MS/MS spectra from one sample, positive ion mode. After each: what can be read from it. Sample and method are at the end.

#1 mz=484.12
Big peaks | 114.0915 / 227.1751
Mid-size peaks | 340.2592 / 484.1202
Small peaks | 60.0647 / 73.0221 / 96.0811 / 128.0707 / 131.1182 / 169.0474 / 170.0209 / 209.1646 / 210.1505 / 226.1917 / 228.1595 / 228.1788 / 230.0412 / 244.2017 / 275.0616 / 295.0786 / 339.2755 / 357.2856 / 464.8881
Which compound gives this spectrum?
Small ions: 131.1182 C6H15N2O+, 128.0707 C6H10NO2+, 114.0915 C6H12NO+, 96.0811 C6H10N+. Formula: undetermined. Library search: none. tR 1.6 min.

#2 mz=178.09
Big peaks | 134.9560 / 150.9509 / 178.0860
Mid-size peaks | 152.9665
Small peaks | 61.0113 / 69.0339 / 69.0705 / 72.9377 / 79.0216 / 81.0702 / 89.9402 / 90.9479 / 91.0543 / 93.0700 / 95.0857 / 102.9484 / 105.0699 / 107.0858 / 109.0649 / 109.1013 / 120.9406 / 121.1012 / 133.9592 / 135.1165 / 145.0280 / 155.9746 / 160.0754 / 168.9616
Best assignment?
Formula: undetermined. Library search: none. tR 1.8 min.

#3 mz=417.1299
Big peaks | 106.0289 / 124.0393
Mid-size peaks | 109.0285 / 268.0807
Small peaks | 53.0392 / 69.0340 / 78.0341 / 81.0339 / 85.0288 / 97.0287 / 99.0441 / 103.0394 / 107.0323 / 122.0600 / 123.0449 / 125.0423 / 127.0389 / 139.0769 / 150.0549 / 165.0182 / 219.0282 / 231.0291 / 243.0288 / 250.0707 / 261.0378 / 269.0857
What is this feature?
Small ions: 127.0389 C6H7O3+, 124.0393 C6H6NO2+, 109.0285 C6H5O2+, 99.0441 C5H7O2+, 97.0287 C5H5O2+, 85.0288 C4H5O2+, 81.0339 C5H5O+, 69.0340 C4H5O+. Formula: undetermined. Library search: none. tR 1.8 min.

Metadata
Organism or sample type: Euphorbiaceae
Acquired on: Q-Exactive Plus
Preparation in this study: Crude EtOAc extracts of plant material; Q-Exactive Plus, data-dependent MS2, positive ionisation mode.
Material: plant crude extract
Setting: New Caledonia
Method: Q-Exactive Plus, ddMS2, positive mode
Extract: ethyl acetate
Study: New Caledonian Euphorbiaceae part1
Tags: euphorbiaceae, new-caledonia
Repository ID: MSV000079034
